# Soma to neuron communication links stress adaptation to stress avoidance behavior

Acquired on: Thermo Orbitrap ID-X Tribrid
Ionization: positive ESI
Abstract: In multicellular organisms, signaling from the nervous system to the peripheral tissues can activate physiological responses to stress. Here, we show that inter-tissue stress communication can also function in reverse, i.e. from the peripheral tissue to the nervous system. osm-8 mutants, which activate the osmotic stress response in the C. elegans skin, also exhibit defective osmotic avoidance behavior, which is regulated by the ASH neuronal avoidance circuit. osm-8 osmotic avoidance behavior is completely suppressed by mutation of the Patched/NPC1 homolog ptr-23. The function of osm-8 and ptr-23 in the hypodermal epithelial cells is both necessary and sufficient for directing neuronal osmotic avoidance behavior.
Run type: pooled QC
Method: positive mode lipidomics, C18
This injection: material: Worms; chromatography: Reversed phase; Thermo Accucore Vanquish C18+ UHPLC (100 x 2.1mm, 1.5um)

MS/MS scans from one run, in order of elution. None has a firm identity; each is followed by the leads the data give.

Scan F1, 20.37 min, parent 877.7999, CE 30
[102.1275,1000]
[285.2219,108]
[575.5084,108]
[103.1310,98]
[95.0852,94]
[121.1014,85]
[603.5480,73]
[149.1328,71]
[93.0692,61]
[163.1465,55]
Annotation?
By mass alone: 121.1014 C9H13+, 102.1275 C6H16N+, 95.0852 C7H11+, 93.0692 C7H9+.

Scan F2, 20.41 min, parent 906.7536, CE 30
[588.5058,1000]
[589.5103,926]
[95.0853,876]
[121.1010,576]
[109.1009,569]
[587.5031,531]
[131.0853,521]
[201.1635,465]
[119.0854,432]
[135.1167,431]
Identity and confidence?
Composition C58H100NO6+; not identified further. Likely class: Glycerolipids. Confidence 0.97.
Annotated peaks: 587.5031 C38H67O4+; 201.1635 C15H21+; 135.1167 C10H15+; 131.0853 C10H11+; 121.1010 C9H13+; 119.0854 C9H11+; 109.1009 C8H13+; 95.0853 C7H11+

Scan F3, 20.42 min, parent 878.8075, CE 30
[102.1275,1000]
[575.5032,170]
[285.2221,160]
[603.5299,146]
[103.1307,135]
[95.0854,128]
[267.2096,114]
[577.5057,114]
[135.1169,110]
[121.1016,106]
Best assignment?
Ion formula probably C55H106NO6+. Likely class: Glycerolipids. The selected precursor is its M+2 isotope peak. Confidence 0.88.

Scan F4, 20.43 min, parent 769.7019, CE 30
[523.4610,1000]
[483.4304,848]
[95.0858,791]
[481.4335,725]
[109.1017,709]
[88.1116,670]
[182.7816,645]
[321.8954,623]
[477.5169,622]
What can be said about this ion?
Ion formula probably C46H93N2O6+. Another ion of the same compound would help confirm this.

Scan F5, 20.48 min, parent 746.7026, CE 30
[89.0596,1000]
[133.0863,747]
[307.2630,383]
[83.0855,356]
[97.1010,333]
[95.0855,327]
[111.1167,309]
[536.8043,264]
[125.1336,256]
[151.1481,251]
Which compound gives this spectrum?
By mass alone: 151.1481 C11H19+, 111.1167 C8H15+, 97.1010 C7H13+, 95.0855 C7H11+, 89.0596 C4H9O2+, 83.0855 C6H11+.

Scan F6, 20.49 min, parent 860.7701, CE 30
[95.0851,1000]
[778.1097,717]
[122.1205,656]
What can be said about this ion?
Ion formula probably C54H102NO6+.

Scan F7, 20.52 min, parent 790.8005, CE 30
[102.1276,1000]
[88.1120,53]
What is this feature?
By mass alone: 102.1276 C6H16N+, 88.1120 C5H14N+.

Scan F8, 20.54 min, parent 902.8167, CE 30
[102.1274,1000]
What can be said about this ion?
Composition C57H108NO6+; not identified further. Likely class: Glycerolipids. This scan alone may not settle the call. Confidence 0.93.

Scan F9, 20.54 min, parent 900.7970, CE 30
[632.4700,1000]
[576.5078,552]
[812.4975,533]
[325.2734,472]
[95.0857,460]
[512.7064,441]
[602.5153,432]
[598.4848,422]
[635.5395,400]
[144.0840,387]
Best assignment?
Ion formula probably C55H107NNaO6+. Another ion of the same compound would help confirm this.

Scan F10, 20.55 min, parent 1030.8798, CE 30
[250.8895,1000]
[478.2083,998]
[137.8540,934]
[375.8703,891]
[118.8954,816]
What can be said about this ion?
Ion formula probably C67H116NO6+. Some main peaks are unassigned, so the spectrum may be mixed.

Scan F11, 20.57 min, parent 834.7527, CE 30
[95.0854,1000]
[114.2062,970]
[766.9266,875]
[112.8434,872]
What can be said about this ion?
Ion formula probably C52H100NO6+. This scan alone may not settle the call. Some main peaks are unassigned, so the spectrum may be mixed.

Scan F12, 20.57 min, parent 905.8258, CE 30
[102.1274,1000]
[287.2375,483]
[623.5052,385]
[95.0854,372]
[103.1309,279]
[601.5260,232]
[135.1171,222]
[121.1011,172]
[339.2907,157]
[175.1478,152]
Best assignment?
Ion formula probably C56H109N2O6+. Another ion of the same compound would help confirm this. Confidence 0.80.
Annotated peaks: 339.2907 C24H37N+•; 175.1478 C13H19+; 135.1171 C10H15+; 121.1011 C9H13+; 102.1274 C6H16N+; 95.0854 C7H11+

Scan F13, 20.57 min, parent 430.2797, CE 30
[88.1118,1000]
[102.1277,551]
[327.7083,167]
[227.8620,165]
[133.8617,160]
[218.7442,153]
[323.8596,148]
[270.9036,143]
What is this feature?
By mass alone: 102.1277 C6H16N+, 88.1118 C5H14N+. Tentative formulas, best first: C22H40NO7+, score 0.24.

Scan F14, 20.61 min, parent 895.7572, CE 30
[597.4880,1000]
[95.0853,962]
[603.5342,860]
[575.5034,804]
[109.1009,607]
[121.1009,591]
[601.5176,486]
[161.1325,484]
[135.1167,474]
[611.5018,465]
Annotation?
Ion formula probably C57H100NO6+.

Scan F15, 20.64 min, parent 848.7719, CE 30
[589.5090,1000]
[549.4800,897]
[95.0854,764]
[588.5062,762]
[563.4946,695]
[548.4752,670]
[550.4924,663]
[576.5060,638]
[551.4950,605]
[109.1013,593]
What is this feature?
Ion formula probably C53H102NO6+.

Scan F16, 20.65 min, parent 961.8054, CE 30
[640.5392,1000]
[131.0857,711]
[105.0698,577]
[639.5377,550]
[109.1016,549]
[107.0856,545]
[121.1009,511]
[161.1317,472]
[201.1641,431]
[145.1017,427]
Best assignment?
Composition C62H106NO6+; not identified further. Likely class: Glycerolipids. The selected precursor is its M+1 isotope peak. Confidence 0.96.

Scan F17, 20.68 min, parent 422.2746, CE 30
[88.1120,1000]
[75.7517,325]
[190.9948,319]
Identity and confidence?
Ion formula probably C20H40NO8+. Another ion of the same compound would help confirm this. Confidence 0.76.
Annotated peaks: 88.1120 C5H14N+

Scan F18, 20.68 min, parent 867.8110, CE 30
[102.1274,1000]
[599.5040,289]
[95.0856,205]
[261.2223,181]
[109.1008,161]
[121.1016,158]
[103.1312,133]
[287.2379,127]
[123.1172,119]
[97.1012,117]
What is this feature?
By mass alone: 109.1008 C8H13+, 102.1274 C6H16N+, 97.1012 C7H13+, 95.0856 C7H11+.

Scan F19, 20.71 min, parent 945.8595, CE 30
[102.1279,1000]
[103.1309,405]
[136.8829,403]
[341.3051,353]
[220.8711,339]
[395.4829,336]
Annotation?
Composition C59H113N2O6+; not identified further. Another ion of the same compound would help confirm this. Some main peaks are unassigned, so the spectrum may be mixed.

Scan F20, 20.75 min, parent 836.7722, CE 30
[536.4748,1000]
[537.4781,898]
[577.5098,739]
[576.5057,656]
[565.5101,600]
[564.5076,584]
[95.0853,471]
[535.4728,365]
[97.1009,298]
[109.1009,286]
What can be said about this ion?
Ion formula probably C52H102NO6+. This scan alone may not settle the call.

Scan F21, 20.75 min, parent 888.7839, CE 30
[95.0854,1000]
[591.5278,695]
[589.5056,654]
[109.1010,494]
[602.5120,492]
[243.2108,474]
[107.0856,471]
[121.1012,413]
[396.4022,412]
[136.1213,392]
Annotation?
Ion formula probably C56H104NO6+. The selected precursor is its M+2 isotope peak. Confidence 0.68. The spectrum may be mixed.

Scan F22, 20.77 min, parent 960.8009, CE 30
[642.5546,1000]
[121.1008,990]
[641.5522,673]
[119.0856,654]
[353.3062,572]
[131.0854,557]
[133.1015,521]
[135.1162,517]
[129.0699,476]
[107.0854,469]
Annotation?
Composition C62H106NO6+; not identified further. Likely class: Glycerolipids. Confidence 1.00.
Annotated peaks: 641.5522 C45H71NO+•; 353.3062 C25H39N+•; 135.1162 C10H15+; 133.1015 C10H13+; 131.0854 C10H11+; 129.0699 C10H9+; 121.1008 C9H13+; 119.0856 C9H11+; 107.0854 C8H11+

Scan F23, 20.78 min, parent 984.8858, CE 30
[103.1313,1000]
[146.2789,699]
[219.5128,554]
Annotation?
Ion formula probably C63H116NO6+. The selected precursor is its M+2 isotope peak.

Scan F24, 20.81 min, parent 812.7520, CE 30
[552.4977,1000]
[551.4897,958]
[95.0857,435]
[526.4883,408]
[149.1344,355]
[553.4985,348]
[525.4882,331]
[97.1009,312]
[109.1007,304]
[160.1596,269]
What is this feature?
Ion formula probably C50H100NO6+. The selected precursor is its M+2 isotope peak. Confidence 0.53.

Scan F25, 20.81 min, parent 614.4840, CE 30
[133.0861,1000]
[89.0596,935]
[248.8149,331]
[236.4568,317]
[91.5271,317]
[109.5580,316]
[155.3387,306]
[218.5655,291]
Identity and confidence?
Ion C31H68NO10+, likely [M+NH4]+ of C31H64O10; structure open. Confidence 0.72.
Chance of each structure for C31H64O10 [M+NH4]+: CCCCCCCCCCCCCOCCOCCOCCOCCOCCOCCOCCOCCOCCO: 19%; other: 81%
Annotated peaks: 133.0861 C6H13O3+; 89.0596 C4H9O2+

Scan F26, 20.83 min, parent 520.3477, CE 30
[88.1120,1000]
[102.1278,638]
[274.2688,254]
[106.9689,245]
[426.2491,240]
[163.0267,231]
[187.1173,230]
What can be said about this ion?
By mass alone: 102.1278 C6H16N+, 88.1120 C5H14N+.

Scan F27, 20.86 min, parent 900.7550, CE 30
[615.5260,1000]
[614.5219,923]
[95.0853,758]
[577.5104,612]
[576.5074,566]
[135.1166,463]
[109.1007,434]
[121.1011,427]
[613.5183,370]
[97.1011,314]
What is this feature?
By mass alone: 135.1166 C10H15+, 121.1011 C9H13+, 109.1007 C8H13+, 97.1011 C7H13+, 95.0853 C7H11+.

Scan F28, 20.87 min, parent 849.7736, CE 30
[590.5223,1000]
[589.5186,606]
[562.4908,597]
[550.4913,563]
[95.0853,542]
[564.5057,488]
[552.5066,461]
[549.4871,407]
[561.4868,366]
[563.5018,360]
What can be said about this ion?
Composition C53H102NO6+; not identified further. Likely class: Glycerolipids. The selected precursor is its M+1 isotope peak. Confidence 0.98.

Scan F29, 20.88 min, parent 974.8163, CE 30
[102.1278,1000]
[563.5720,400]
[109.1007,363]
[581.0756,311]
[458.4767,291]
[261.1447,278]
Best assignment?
Ion formula probably C63H108NO6+. Confidence 0.76.
Annotated peaks: 109.1007 C8H13+; 102.1278 C6H16N+

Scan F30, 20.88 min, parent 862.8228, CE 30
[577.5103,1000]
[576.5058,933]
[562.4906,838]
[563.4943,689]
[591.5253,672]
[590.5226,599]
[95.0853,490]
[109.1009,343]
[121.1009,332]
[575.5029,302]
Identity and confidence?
By mass alone: 121.1009 C9H13+, 109.1009 C8H13+, 95.0853 C7H11+.

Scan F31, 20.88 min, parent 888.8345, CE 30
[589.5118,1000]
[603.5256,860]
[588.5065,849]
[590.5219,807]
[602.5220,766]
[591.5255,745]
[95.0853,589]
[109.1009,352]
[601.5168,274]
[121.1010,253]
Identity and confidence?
By mass alone: 121.1010 C9H13+, 109.1009 C8H13+, 95.0853 C7H11+.

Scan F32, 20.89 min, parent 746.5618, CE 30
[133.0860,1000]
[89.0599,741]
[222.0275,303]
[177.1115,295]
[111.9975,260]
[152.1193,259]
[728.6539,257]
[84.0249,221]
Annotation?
Ion formula probably C37H80NO13+. Confidence 0.87.
Chance of each structure for C37H76O13 [M+NH4]+: CCCCCCCCCCCCCOCCOCCOCCOCCOCCOCCOCCOCCOCCOCCOCCOCCO: 31%; other: 69%
Annotated peaks: 177.1115 C8H17O4+; 133.0860 C6H13O3+; 89.0599 C4H9O2+

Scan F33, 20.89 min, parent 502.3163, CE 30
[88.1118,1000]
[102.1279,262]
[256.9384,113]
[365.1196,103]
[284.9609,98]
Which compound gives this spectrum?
By mass alone: 102.1279 C6H16N+, 88.1118 C5H14N+. Tentative formulas, best first: C29H44NO6+, score 0.51.

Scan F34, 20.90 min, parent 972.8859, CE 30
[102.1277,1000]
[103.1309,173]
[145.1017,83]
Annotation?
Ion formula probably C62H116NO6+. The selected precursor is its M+2 isotope peak. Confidence 0.83.
